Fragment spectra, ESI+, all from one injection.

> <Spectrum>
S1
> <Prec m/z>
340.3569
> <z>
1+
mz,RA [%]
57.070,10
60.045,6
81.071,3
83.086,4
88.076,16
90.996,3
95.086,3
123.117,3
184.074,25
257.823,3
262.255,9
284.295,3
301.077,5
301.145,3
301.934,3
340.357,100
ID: Neutral losses: C4H8 to 284.295. Small ions: 88.076 C4H10NO+, 60.045 C2H6NO+, 57.070 C4H9+. Retention 365 s.

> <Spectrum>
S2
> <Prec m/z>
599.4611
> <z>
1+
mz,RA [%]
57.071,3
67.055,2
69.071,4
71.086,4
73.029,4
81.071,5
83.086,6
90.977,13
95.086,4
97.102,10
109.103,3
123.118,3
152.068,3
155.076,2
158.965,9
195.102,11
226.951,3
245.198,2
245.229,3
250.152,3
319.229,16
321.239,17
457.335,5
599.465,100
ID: Small ions: 97.102 C7H13+, 83.086 C6H11+, 81.071 C6H9+. Retention 365 s.

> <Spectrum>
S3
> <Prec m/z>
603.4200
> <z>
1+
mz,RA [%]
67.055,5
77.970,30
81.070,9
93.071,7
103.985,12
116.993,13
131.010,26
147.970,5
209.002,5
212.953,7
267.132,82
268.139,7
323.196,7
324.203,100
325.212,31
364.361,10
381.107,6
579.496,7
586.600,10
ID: Small ions: 93.071 C7H9+, 81.070 C6H9+. Candidate ion formulas, none certain: C31H59N2O9+ (score 0.12, explains 68%). Retention 366 s.

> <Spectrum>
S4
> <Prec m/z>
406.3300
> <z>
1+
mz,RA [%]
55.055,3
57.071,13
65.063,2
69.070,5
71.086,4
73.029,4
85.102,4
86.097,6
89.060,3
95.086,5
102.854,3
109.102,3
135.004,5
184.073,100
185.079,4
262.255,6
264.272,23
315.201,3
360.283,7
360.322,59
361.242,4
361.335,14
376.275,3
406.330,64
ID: Small ions: 86.097 C5H12N+, 57.071 C4H9+. Retention 368 s.

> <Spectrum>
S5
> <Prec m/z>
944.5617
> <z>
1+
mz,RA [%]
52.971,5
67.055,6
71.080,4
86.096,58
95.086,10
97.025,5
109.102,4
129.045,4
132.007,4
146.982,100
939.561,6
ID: Small ions: 95.086 C7H11+, 86.096 C5H12N+, 67.055 C5H7+. Possible markers: 86.096 (leucine or isoleucine immonium). Retention 368 s.

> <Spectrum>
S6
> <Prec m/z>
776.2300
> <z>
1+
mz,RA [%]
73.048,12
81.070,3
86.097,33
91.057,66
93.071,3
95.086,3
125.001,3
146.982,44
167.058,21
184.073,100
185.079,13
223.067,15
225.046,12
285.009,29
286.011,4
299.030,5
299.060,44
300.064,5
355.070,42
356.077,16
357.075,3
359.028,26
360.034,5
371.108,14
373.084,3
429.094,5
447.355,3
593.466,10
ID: Reads as siloxane background ion. Estimated probability 0.95. Retention 369 s.

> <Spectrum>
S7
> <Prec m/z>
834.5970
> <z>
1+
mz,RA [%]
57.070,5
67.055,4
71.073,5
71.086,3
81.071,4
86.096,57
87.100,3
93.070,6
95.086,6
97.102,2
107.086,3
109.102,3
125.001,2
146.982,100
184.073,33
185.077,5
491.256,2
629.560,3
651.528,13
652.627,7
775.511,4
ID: Ion C46H86NNaO8P+, likely [M+Na]+ of C46H86NO8P; structure open. Class: Glycerophospholipids. Estimated probability 0.83. Retention 369 s.

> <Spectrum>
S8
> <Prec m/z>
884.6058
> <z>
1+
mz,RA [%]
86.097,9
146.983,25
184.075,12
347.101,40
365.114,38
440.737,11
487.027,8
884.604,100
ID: Ion C46H87NNaO13+, likely [M+Na]+ of C46H87NO13; structure open. Estimated probability 0.85. Retention 370 s.

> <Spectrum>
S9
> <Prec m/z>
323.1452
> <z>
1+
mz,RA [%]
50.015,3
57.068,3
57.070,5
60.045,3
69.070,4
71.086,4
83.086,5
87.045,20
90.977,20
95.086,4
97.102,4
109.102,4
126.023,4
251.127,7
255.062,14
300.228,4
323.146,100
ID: Best ion formula, uncertain: C15H24NaO6+. This spectrum alone may not be enough to confirm it. Estimated probability 0.54. Retention 370 s.

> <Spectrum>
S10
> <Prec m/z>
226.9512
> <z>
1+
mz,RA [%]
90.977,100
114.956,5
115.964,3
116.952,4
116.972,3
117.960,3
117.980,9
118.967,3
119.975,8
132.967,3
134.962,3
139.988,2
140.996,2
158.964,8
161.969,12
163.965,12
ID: Reads as inorganic or metal-containing ion. Estimated probability 0.80. Retention 371 s.

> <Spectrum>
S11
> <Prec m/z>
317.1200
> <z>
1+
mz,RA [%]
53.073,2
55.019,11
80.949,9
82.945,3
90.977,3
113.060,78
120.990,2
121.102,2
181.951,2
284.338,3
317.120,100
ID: Best ion formula, uncertain: C12H22NaO8+. Another ion of the same compound would help confirm this. Estimated probability 0.86. Retention 372 s.

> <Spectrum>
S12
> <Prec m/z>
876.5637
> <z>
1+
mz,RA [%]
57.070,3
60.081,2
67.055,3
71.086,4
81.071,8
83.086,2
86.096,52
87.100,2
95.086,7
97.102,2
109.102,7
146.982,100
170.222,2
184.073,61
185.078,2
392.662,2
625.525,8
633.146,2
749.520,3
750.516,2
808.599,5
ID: Small ions: 109.102 C8H13+, 86.096 C5H12N+, 81.071 C6H9+. Retention 373 s.

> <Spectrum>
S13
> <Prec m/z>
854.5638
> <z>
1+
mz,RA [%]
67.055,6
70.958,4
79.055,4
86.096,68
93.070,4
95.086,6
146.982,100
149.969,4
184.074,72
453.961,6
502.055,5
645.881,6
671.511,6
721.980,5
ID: Likely the lipid PC 40:7 (C48H82NO8P, [M+Na]+). Another ion of the same compound would help confirm this. Estimated probability 0.84. Retention 373 s.

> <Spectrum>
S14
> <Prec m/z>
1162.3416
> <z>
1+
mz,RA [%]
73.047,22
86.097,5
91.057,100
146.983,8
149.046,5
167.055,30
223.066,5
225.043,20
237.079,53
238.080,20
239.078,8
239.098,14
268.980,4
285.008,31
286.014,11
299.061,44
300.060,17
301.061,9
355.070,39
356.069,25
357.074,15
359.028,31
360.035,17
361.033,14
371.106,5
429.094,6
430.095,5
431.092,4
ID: Reads as siloxane background ion. Estimated probability 0.95. Retention 376 s.

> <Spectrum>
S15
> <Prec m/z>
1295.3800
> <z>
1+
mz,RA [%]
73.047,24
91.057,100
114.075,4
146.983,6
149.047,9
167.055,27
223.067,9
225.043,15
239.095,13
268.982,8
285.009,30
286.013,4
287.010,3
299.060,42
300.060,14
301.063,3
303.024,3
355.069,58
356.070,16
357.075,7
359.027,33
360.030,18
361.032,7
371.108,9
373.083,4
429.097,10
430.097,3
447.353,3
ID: Reads as siloxane background ion. Estimated probability 0.95. Retention 376 s.

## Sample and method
Source: Homo sapiens
Acquired on: Q Exactive
Preparation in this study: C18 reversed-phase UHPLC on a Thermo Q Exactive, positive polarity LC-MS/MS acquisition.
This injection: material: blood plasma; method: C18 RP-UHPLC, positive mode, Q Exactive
Data set: ONR HumanStudy
